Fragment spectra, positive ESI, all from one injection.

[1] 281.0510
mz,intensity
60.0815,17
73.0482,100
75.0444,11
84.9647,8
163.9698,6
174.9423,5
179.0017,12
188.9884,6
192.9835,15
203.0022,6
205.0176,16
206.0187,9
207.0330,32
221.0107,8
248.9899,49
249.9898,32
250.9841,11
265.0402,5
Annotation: Reads as siloxane background ion. Retention time: 622 s.

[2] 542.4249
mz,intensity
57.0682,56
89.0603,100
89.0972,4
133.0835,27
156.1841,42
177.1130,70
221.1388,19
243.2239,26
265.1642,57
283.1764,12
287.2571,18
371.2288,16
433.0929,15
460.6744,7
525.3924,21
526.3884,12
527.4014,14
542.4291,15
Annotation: Likely formula C27H56O9 ([M+NH4]+, ion C27H60NO9+). Retention time: 580 s.
Annotated peaks: 542.4291 C27H60NO9+ precursor; 371.2288 C16H35O9+; 287.2571 C17H35O3+; 283.1764 C12H27O7+; 265.1642 C12H25O6+; 221.1388 C10H21O5+; 177.1130 C8H17O4+; 89.0603 C4H9O2+
Candidates for C27H56O9 [M+NH4]+, with the chance of each: CCCCCCCCCCCOCCOCCOCCOCCOCCOCCOCCOCCO, p=37%; none of these, p=63%

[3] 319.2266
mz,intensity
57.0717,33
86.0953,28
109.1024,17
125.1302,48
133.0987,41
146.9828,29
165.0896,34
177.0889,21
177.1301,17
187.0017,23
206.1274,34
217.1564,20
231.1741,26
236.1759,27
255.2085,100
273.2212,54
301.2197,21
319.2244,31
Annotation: Losses from the precursor: CH2O2 to 273.2212. By mass alone: 86.0953 C5H12N+. Often a marker: 86.0953 (leucine or isoleucine immonium); isomers are possible. Retention time: 589 s.

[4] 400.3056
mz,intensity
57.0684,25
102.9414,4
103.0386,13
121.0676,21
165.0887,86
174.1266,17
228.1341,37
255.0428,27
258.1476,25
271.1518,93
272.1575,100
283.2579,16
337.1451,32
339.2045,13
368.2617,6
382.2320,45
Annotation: Tentative composition C22H42NO5+. Much of the strong signal is not assigned to this ion. Retention time: 578 s.

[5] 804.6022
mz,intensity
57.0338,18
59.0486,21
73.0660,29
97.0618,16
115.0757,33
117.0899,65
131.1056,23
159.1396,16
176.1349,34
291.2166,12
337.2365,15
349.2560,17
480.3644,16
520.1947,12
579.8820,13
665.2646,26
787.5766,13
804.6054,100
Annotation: Losses from the precursor: NH3 to 787.5766. By mass alone: 115.0757 C6H11O2+, 59.0486 C3H7O+, 57.0338 C3H5O+. Retention time: 611 s.

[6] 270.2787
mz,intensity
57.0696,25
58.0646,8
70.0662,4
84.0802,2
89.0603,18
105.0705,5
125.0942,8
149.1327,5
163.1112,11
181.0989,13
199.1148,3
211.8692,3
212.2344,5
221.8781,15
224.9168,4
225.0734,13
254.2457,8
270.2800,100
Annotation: Tentative composition C17H36NO+. Retention time: 587 s.

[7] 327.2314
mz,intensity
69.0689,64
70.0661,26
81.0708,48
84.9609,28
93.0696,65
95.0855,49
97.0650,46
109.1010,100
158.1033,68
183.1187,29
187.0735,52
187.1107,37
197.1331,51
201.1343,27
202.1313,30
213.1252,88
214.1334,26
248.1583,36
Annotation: By mass alone: 109.1010 C8H13+, 97.0650 C6H9O+, 95.0855 C7H11+, 93.0696 C7H9+, 81.0708 C6H9+, 69.0689 C5H9+. Retention time: 584 s.

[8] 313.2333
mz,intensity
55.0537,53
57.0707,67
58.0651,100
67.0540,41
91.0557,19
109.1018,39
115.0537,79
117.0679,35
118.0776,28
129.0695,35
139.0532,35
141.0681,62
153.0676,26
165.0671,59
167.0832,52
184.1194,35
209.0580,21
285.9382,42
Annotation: By mass alone: 109.1018 C8H13+, 67.0540 C5H7+, 58.0651 C3H8N+, 57.0707 C4H9+, 55.0537 C4H7+. Retention time: 601 s.

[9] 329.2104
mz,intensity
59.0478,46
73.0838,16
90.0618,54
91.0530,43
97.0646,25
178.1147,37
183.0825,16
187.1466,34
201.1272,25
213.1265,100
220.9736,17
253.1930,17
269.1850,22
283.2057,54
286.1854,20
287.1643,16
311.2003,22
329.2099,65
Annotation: Composition C21H29O3+; not identified further. Retention time: 587 s.

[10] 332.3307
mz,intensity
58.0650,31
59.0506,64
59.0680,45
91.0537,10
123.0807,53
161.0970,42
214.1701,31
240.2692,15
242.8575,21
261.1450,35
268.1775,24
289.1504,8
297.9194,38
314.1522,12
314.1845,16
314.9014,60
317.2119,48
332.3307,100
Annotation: Tentative composition C23H42N+. Much of the strong signal is not assigned to this ion. Retention time: 582 s.

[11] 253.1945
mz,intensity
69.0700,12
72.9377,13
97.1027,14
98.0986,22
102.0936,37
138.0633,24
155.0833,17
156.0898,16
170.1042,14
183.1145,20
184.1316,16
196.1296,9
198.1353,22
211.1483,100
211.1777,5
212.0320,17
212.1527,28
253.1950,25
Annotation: Composition C19H25+; not identified further. May be an in-source fragment. Much of the strong signal is not assigned to this ion. Retention time: 581 s.

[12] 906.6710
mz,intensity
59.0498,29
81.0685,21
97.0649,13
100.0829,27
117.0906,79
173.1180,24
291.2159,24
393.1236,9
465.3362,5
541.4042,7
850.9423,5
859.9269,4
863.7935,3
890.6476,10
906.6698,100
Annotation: [M+NH4]+ of C45H92O16, probably CC(O)COC(C)COC(C)COC(C)COC(C)COC(C)COC(C)COC(C)COC(C)COC(C)COC(C)COC(C)COC(C)COC(C)COC(C)CO. This scan alone may not settle the call. Retention time: 596 s.
Annotated peaks: 906.6698 C45H96NO16+ precursor; 465.3362 C31H45O3+; 393.1236 C12H25O14+; 291.2159 C15H31O5+; 173.1180 C9H17O3+; 117.0906 C6H13O2+; 97.0649 C6H9O+; 59.0498 C3H7O+
Candidates for C45H92O16 [M+NH4]+, with the chance of each: CC(O)COC(C)COC(C)COC(C)COC(C)COC(C)COC(C)COC(C)COC(C)COC(C)COC(C)COC(C)COC(C)COC(C)COC(C)CO, p=73%; none of these, p=27%

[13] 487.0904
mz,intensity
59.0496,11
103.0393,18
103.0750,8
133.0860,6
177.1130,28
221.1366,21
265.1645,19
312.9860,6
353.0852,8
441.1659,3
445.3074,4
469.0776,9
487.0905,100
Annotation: By mass alone: 133.0860 C6H13O3+, 103.0393 C4H7O3+, 59.0496 C3H7O+. Often a marker: 133.0860 (polyethylene glycol unit); isomers are possible. Retention time: 583 s.

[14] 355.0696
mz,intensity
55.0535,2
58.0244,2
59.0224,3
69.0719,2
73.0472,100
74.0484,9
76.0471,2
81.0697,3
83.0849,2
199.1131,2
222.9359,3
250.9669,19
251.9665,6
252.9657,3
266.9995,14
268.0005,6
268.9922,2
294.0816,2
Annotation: Reads as siloxane background ion. Retention time: 620 s.

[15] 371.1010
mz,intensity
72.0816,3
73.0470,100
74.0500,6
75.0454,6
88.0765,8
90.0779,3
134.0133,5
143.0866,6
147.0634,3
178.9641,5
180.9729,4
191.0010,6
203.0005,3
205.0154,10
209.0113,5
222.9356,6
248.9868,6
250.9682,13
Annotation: Reads as siloxane background ion. Retention time: 625 s.

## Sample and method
Mass spectrometer: 6545 Q-TOF LC/MS
Run type: blank
Dataset: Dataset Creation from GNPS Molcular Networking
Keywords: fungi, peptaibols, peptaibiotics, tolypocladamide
